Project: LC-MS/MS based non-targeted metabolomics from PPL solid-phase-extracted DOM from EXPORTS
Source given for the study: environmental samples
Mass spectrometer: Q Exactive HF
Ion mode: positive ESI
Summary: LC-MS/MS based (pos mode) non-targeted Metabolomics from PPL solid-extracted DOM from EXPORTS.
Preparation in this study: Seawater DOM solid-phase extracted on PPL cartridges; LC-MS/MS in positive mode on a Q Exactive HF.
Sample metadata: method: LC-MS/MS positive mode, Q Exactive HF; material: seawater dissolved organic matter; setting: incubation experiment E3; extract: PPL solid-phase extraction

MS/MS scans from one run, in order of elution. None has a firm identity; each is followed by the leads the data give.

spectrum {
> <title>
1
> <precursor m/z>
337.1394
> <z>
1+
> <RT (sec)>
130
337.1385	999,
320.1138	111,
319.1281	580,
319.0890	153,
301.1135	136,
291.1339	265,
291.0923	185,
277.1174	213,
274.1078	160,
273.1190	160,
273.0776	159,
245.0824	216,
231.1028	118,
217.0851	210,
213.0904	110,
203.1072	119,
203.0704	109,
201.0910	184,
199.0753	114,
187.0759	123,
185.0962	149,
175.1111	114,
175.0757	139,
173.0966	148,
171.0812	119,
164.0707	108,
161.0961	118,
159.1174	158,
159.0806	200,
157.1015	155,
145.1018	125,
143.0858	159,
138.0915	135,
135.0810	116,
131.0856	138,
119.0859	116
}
Precursor loses NH3 to 320.1138, CH2O2 to 291.1339. Small ions: 159.1174 C12H15+, 159.0806 C11H11O+, 157.1015 C12H13+, 145.1018 C11H13+, 143.0858 C11H11+, 138.0915 C8H12NO+, 135.0810 C9H11O+, 131.0856 C10H11+, 119.0859 C9H11+.

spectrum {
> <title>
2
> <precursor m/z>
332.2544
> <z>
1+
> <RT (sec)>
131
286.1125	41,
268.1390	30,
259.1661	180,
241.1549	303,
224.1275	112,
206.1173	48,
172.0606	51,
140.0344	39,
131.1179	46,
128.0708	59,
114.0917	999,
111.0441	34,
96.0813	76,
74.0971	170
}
Ion formula probably C16H34N3O4+.
Peaks: 259.1661: C12H23N2O4+ loss of C4H11N | 172.0606: C7H10NO4+ | 131.1179: C6H15N2O+ | 128.0708: C6H10NO2+ | 114.0917: C6H12NO+ | 96.0813: C6H10N+ | 74.0971: C4H12N+

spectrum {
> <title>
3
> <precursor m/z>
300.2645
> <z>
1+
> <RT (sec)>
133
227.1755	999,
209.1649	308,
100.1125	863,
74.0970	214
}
Small ions: 100.1125 C6H14N+, 74.0970 C4H12N+.

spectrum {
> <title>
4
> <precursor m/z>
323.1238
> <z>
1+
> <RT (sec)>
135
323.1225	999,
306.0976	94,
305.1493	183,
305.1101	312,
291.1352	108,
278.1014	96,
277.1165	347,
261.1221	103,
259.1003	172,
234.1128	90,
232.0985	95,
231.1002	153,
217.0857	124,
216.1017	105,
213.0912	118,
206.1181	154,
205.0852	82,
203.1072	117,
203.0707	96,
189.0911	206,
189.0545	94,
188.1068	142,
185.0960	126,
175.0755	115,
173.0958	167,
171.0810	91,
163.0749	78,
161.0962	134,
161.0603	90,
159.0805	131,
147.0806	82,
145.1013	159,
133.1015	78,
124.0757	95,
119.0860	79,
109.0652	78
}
Precursor loses NH3 to 306.0976. Small ions: 161.0962 C11H13O+, 147.0806 C10H11O+, 145.1013 C11H13+, 133.1015 C10H13+, 124.0757 C7H10NO+, 119.0860 C9H11+, 109.0652 C7H9O+.

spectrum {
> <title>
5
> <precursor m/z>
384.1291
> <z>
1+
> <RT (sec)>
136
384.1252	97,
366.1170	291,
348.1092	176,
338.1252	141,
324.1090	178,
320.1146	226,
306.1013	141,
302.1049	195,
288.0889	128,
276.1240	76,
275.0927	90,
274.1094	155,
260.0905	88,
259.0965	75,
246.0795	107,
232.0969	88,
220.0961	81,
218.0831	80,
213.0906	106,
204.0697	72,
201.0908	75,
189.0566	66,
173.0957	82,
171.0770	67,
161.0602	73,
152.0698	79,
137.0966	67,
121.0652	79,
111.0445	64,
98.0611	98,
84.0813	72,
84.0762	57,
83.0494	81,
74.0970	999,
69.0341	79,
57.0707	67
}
Ion formula probably C17H22NO9+.
Peaks: 348.1092: C17H18NO7+ loss of 2 H2O | 338.1252: C16H20NO7+ loss of CH2O2 | 324.1090: C15H18NO7+ loss of C2H4O2 | 320.1146: C16H18NO6+ loss of CH2O2 + H2O | 276.1240: C15H18NO4+ | 275.0927: C15H15O5+ | 259.0965: C15H15O4+ | 232.0969: C13H14NO3+ | 201.0908: C13H13O2+ | 173.0957: C12H13O+ | 161.0602: C10H9O2+ | 137.0966: C9H13O+ | 121.0652: C8H9O+ | 111.0445: C6H7O2+ | 98.0611: C5H8NO+ | 84.0813: C5H10N+ | 83.0494: C5H7O+ | 74.0970: C4H12N+ | 69.0341: C4H5O+ | 57.0707: C4H9+

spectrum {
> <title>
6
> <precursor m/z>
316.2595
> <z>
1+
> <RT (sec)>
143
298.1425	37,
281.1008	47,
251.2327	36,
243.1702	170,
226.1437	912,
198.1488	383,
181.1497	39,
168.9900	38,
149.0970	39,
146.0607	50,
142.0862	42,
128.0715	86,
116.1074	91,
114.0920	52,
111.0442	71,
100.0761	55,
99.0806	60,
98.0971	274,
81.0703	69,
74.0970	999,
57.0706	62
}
Small ions: 128.0715 C6H10NO2+, 116.1074 C6H14NO+, 114.0920 C6H12NO+, 111.0442 C6H7O2+, 100.0761 C5H10NO+, 99.0806 C6H11O+, 98.0971 C6H12N+, 81.0703 C6H9+, 74.0970 C4H12N+, 57.0706 C4H9+.

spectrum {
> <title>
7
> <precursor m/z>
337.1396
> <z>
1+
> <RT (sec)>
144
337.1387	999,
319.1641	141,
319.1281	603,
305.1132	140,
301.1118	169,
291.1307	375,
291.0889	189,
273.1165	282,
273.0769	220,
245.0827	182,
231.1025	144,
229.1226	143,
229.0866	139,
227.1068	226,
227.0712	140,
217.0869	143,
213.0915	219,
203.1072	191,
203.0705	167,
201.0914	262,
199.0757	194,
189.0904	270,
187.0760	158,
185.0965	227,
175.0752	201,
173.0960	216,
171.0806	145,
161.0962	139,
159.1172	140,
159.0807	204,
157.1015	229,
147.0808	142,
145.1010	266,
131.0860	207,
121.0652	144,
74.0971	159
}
Ion formula probably C16H21N2O6+. A better scan would help confirm this.
Peaks: 337.1387: C16H21N2O6+ (precursor) | 273.0769: C15H13O5+ loss of CH8N2O | 245.0827: C14H13O4+ loss of C2H8N2O2 | 231.1025: C14H15O3+ | 229.1226: C15H17O2+ | 229.0866: C14H13O3+ | 227.1068: C15H15O2+ | 227.0712: C14H11O3+ | 217.0869: C13H13O3+ | 213.0915: C14H13O2+ | 203.1072: C13H15O2+ | 203.0705: C12H11O3+ | 201.0914: C13H13O2+ | 199.0757: C13H11O2+ | 187.0760: C12H11O2+ | 185.0965: C13H13O+ | 175.0752: C11H11O2+ | 173.0960: C12H13O+ | 171.0806: C12H11O+ | 161.0962: C11H13O+ | 159.1172: C12H15+ | 159.0807: C11H11O+ | 157.1015: C12H13+ | 147.0808: C10H11O+ | 145.1010: C11H13+ | 131.0860: C10H11+ | 121.0652: C8H9O+ | 74.0971: C4H12N+

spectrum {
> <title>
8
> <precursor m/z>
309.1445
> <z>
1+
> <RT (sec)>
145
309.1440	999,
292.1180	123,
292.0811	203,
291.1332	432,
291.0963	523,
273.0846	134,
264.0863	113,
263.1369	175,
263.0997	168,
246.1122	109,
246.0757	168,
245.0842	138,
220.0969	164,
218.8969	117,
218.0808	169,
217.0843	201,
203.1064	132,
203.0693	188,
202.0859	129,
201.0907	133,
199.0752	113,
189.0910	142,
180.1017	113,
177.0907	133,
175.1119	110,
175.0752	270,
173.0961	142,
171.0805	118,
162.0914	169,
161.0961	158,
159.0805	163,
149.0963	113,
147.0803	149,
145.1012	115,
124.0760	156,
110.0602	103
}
Ion formula probably C15H21N2O5+. A better scan would help confirm this.

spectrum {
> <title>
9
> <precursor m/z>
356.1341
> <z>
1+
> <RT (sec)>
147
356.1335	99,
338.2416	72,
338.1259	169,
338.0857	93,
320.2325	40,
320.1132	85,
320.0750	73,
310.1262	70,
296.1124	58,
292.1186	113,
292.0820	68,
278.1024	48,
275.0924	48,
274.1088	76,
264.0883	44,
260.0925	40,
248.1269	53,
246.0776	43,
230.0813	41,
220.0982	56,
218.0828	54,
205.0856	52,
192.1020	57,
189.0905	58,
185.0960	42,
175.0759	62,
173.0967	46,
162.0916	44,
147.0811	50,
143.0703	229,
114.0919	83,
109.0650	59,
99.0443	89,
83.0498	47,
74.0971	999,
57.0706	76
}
Likely formula C16H21NO8 ([M+H]+, ion C16H22NO8+).
Peaks: 356.1335: C16H22NO8+ (precursor) | 320.1132: C16H18NO6+ loss of 2 H2O | 292.1186: C15H18NO5+ loss of CH2O2 + H2O | 292.0820: C14H14NO6+ loss of C2H8O2 | 278.1024: C14H16NO5+ loss of C2H6O3 | 275.0924: C15H15O5+ loss of CH7NO3 | 274.1088: C15H16NO4+ loss of CH6O4 | 264.0883: C13H14NO5+ loss of C3H8O3 | 246.0776: C13H12NO4+ | 230.0813: C13H12NO3+ | 220.0982: C12H14NO3+ | 218.0828: C12H12NO3+ | 192.1020: C11H14NO2+ | 185.0960: C13H13O+ | 175.0759: C11H11O2+ | 173.0967: C12H13O+ | 162.0916: C10H12NO+ | 147.0811: C10H11O+ | 143.0703: C7H11O3+ | 114.0919: C6H12NO+ | 109.0650: C7H9O+ | 99.0443: C5H7O2+ | 83.0498: C5H7O+ | 74.0971: C4H12N+ | 57.0706: C4H9+

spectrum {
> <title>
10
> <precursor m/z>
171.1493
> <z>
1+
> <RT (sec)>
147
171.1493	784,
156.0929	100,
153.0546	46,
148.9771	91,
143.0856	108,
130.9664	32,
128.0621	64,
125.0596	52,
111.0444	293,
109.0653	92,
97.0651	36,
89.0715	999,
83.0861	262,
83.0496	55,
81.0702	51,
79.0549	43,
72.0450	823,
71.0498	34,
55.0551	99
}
[M+H]+ of C9H18N2O; best candidate, uncertain: 3-Cyclohexyl-1,1-dimethylurea, CN(C)C(=O)NC1CCCCC1.
Structure candidates for C9H18N2O [M+H]+, most likely first: 3-Cyclohexyl-1,1-dimethylurea, CN(C)C(=O)NC1CCCCC1: 0.63 | none of these: 0.37
Peaks: 171.1493: C9H19N2O+ (precursor) | 89.0715: C3H9N2O+ loss of C6H10 | 83.0861: C6H11+ loss of C3H8N2O | 83.0496: C5H7O+ loss of C4H12N2 | 81.0702: C6H9+ loss of C3H10N2O | 79.0549: C6H7+ loss of C3H12N2O | 72.0450: C3H6NO+ loss of C6H13N | 55.0551: C4H7+

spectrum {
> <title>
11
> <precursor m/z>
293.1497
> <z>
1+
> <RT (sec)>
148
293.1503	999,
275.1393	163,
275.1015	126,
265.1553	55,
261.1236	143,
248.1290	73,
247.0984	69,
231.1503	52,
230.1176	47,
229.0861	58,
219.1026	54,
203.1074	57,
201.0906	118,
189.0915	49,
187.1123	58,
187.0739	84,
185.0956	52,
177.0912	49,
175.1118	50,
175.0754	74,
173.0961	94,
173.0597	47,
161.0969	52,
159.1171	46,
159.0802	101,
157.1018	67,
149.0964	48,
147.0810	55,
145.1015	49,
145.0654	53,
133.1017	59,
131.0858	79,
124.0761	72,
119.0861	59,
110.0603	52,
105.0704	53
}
Ion formula probably C15H21N2O4+.
Peaks: 293.1503: C15H21N2O4+ (precursor) | 275.1393: C15H19N2O3+ loss of H2O | 265.1553: C14H21N2O3+ loss of CO | 261.1236: C14H17N2O3+ loss of CH4O | 248.1290: C14H18NO3+ loss of CH3NO | 231.1503: C14H19N2O+ loss of CH2O3 | 230.1176: C14H16NO2+ loss of CH5NO2 | 229.0861: C14H13O3+ loss of CH8N2O | 219.1026: C13H15O3+ loss of C2H6N2O | 203.1074: C13H15O2+ loss of C2H6N2O2 | 189.0915: C12H13O2+ | 187.1123: C13H15O+ | 177.0912: C11H13O2+ | 175.1118: C12H15O+ | 175.0754: C11H11O2+ | 173.0961: C12H13O+ | 173.0597: C11H9O2+ | 161.0969: C11H13O+ | 159.1171: C12H15+ | 159.0802: C11H11O+ | 157.1018: C12H13+ | 149.0964: C10H13O+ | 147.0810: C10H11O+ | 145.1015: C11H13+ | 145.0654: C10H9O+ | 133.1017: C10H13+ | 131.0858: C10H11+ | 124.0761: C7H10NO+ | 119.0861: C9H11+ | 110.0603: C6H8NO+ | 105.0704: C8H9+

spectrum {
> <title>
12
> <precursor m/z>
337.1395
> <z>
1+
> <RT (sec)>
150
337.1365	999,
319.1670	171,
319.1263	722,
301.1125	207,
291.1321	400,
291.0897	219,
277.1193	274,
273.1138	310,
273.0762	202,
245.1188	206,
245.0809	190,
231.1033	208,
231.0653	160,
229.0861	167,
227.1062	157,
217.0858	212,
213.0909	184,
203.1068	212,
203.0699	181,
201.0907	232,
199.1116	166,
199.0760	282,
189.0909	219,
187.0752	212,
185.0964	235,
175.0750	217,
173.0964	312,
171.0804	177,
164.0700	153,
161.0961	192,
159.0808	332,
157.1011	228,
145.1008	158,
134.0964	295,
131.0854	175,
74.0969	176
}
Reads as metal adduct ion.

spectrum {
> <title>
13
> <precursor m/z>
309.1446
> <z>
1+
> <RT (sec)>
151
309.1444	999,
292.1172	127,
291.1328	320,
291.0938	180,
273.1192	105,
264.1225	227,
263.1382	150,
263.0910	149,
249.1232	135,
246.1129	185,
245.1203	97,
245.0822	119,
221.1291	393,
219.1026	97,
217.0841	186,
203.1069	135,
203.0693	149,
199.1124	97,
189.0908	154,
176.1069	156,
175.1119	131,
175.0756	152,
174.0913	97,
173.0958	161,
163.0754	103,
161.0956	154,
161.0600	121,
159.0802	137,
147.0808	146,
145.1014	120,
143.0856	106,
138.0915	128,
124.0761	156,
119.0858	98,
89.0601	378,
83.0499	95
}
Ion formula probably C15H21N2O5+.
Peaks: 309.1444: C15H21N2O5+ (precursor) | 246.1129: C14H16NO3+ loss of CH5NO2 | 245.0822: C14H13O4+ loss of CH8N2O | 221.1291: C12H17N2O2+ loss of C3H4O3 | 219.1026: C13H15O3+ loss of C2H6N2O2 | 203.1069: C13H15O2+ | 199.1124: C14H15O+ | 189.0908: C12H13O2+ | 176.1069: C11H14NO+ | 175.1119: C12H15O+ | 175.0756: C11H11O2+ | 174.0913: C11H12NO+ | 173.0958: C12H13O+ | 163.0754: C10H11O2+ | 161.0600: C10H9O2+ | 159.0802: C11H11O+ | 147.0808: C10H11O+ | 145.1014: C11H13+ | 143.0856: C11H11+ | 138.0915: C8H12NO+ | 124.0761: C7H10NO+ | 119.0858: C9H11+ | 89.0601: C4H9O2+ | 83.0499: C5H7O+

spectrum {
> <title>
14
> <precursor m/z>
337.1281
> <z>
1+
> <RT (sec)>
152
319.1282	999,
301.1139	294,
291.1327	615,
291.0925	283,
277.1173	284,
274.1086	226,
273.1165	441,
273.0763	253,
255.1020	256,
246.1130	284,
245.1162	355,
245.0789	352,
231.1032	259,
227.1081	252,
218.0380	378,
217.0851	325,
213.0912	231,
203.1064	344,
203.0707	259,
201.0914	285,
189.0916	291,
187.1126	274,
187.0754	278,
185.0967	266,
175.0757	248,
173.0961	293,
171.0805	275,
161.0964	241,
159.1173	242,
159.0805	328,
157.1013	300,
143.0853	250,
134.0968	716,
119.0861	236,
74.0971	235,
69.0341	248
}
Ion formula probably C17H21O7+. A better scan would help confirm this.
Structure candidates for C17H20O7 [M+H]+, most likely first: 3-epi-Dihydroscandenolide, CC(=O)OC1CC2OC2(C)CC2OC(=O)C(C)C2C2C=C1C(=O)O2: 0.14 | none of these: 0.86
Peaks: 273.0763: C15H13O5+ loss of C2H8O2 | 255.1020: C16H15O3+ loss of CH6O4 | 231.1032: C14H15O3+ | 227.1081: C15H15O2+ | 213.0912: C14H13O2+ | 203.0707: C12H11O3+ | 201.0914: C13H13O2+ | 189.0916: C12H13O2+ | 187.1126: C13H15O+ | 187.0754: C12H11O2+ | 185.0967: C13H13O+ | 175.0757: C11H11O2+ | 173.0961: C12H13O+ | 171.0805: C12H11O+ | 161.0964: C11H13O+ | 159.1173: C12H15+ | 159.0805: C11H11O+ | 157.1013: C12H13+ | 143.0853: C11H11+ | 119.0861: C9H11+ | 69.0341: C4H5O+

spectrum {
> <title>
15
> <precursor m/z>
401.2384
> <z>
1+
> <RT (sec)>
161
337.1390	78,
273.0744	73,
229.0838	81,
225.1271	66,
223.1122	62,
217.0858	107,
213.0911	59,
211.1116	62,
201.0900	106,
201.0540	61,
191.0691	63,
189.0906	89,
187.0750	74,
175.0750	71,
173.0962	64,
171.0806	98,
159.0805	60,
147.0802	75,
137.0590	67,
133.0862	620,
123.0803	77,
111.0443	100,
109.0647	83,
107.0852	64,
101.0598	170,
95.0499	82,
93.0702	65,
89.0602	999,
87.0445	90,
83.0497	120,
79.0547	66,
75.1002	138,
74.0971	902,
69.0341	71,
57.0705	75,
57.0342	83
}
Likely formula C17H36O10 ([M+H]+, ion C17H37O10+). A better scan would help confirm this.
Structure candidates for C17H36O10 [M+H]+, most likely first: OCCOCCOCCOCCOCC(O)COCCOCCOCCO (in silico): 0.07 | OCCOCCOCCOCCOCC(CO)OCCOCCOCCO (in silico): 0.03 | none of these: 0.90
Peaks: 217.0858: C13H13O3+ | 213.0911: C14H13O2+ | 211.1116: C15H15O+ | 187.0750: C12H11O2+ | 173.0962: C12H13O+ | 171.0806: C12H11O+ | 159.0805: C11H11O+ | 147.0802: C10H11O+ | 133.0862: C6H13O3+ | 123.0803: C8H11O+ | 111.0443: C6H7O2+ | 109.0647: C7H9O+ | 107.0852: C8H11+ | 101.0598: C5H9O2+ | 95.0499: C6H7O+ | 93.0702: C7H9+ | 89.0602: C4H9O2+ | 87.0445: C4H7O2+ | 83.0497: C5H7O+ | 79.0547: C6H7+ | 69.0341: C4H5O+ | 57.0705: C4H9+ | 57.0342: C3H5O+

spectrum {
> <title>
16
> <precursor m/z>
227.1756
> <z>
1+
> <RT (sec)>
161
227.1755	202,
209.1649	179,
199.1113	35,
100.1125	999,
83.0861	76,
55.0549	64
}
[M+H]+ of C12H22N2O2; best candidate, uncertain: 1,8-diazacyclotetradecane-2,7-dione, O=C1CCCCC(=O)NCCCCCCN1.
Structure candidates for C12H22N2O2 [M+H]+, most likely first: 1,8-diazacyclotetradecane-2,7-dione, O=C1CCCCC(=O)NCCCCCCN1: 0.61 | none of these: 0.39
Peaks: 227.1755: C12H23N2O2+ (precursor) | 209.1649: C12H21N2O+ loss of H2O | 100.1125: C6H14N+ | 83.0861: C6H11+ | 55.0549: C4H7+
